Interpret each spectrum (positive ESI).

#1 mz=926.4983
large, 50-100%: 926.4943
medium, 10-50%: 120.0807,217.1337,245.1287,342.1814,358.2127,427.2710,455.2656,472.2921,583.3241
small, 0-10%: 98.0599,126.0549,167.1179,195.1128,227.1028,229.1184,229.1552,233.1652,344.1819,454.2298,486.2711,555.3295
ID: Likely formula C45H67N9O12 ([M+H]+, ion C45H68N9O12+). Retention time: 5.6 min.
Fragment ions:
- m/z 98.0599 C5H8NO+
- m/z 120.0807 C8H10N+
- m/z 126.0549 C6H8NO2+
- m/z 167.1179 C9H15N2O+
- m/z 195.1128 C10H15N2O2+
- m/z 217.1337 C13H17N2O+
- m/z 227.1028 C10H15N2O4+
- m/z 229.1184 C10H17N2O4+
- m/z 229.1552 C11H21N2O3+
- m/z 233.1652 C14H21N2O+
- m/z 245.1287 C14H17N2O2+
- m/z 342.1814 C19H24N3O3+
- m/z 358.2127 C20H28N3O3+
- m/z 926.4943 C45H68N9O12+ (precursor)

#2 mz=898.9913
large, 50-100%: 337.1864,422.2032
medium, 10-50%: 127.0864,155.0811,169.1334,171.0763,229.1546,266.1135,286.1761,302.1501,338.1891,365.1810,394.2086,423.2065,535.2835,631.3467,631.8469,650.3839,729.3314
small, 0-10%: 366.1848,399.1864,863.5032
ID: Low-mass fragments fit 171.0763 C7H11N2O3+. No confident formula. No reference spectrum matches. Retention time: 5.6 min.

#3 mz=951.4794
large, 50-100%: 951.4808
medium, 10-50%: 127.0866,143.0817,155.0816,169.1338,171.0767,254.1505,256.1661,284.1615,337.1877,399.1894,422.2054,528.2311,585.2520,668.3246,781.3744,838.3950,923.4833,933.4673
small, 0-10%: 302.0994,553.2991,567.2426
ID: Losses from the precursor: H2O to 933.4673, CO to 923.4833. Low-mass fragments fit 171.0767 C7H11N2O3+, 169.1338 C9H17N2O+, 143.0817 C6H11N2O2+. No confident formula. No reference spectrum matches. Retention time: 5.6 min.

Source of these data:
Source: Burkholderia
Mass spectrometer: Orbitrap ID-X
Preparation in this study: Culture extracts made by butanol extraction, XAD resin adsorption or methanol pellet extraction; non-targeted LC-MS/MS on an Orbitrap ID-X.
Study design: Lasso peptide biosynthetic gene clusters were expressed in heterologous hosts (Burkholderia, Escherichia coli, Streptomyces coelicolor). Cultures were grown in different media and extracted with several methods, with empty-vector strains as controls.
Sample metadata: medium: 2S4G; method: Orbitrap ID-X LC-MS/MS; extract: XAD resin
Study: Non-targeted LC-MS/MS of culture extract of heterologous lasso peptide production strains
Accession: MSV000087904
